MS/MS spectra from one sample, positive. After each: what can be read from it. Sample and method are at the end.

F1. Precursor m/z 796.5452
strong (>30%): 184.0723 796.5526 [precursor] 613.4815 737.4761 [C39H71NaO9P+ (C3H9N lost)]
medium (5-30%): 614.4799 735.4550 653.5384 740.4818 [C38H72NNaO9P+ (C4H8 lost)] 739.4753 [C38H71NNaO9P+•] 116.0814 738.4890 162.9543 657.5311 177.1171 615.4865 672.1936 185.0782 639.6238
Ion formula probably C42H80NNaO9P+. Another ion of the same compound would help confirm this. Retention time: 586 s.

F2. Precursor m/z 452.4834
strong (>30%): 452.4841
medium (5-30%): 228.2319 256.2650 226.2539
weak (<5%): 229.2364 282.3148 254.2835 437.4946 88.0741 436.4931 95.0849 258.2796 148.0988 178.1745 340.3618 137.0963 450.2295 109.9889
Ion formula probably C30H62NO+. Retention time: 695 s.

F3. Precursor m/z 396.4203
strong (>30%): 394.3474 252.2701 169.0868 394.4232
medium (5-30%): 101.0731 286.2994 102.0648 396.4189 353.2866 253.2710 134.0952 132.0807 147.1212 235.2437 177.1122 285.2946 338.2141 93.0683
By mass alone: 132.0807 C9H10N+, 102.0648 C3H8N3O+. No confident formula. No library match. Retention time: 665 s.

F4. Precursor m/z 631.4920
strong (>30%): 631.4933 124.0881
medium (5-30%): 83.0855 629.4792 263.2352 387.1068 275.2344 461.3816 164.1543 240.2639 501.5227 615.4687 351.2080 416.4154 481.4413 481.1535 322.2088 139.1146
Ion formula probably C39H67O6+. The call may need more than this one scan. Retention time: 727 s.

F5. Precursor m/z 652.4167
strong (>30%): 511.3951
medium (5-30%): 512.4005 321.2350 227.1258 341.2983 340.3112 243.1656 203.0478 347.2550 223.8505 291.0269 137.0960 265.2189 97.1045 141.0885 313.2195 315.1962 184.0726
Losses from the precursor: C2H8NO4P to 511.3951. No confident formula. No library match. Retention time: 484 s.

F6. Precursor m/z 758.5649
strong (>30%): 184.0724
medium (5-30%): 758.5644 [precursor] 220.9332 133.0827 504.3566 185.0757 168.0609 275.1281 [C16H19O4+] 755.3515 291.2775 341.0078 755.4712 235.0598 [C12H11O5+] 507.3342 694.5311
weak (<5%): 619.5374 697.5099 [C40H74O7P+ (C2H7NO lost)] 497.3588 [C25H54O7P+]
Ion formula probably C42H81NO8P+. Retention time: 772 s.

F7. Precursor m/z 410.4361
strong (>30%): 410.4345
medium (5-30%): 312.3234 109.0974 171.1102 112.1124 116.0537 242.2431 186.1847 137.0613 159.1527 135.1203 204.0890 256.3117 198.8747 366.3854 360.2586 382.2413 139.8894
Ion formula probably C27H56NO+. Retention time: 726 s.

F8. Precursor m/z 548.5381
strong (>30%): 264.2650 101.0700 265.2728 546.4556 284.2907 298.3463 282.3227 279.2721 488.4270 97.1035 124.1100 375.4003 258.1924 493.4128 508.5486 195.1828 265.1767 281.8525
Ion formula probably C36H70NO2+. This scan alone may not settle the call. Much of the strong signal is not assigned to this ion. Retention time: 712 s.

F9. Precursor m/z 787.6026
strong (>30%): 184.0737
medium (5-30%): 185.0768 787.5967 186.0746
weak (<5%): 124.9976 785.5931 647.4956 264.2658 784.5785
Ion formula probably C44H85NO8P+. Likely class: Glycerophospholipids. The selected precursor is its M+1 isotope peak. Retention time: 619 s.

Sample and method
Instrument: maXis
Sample: run type: medium control
Dataset: Bicarbonate and Pseudomonas 3D
Accession: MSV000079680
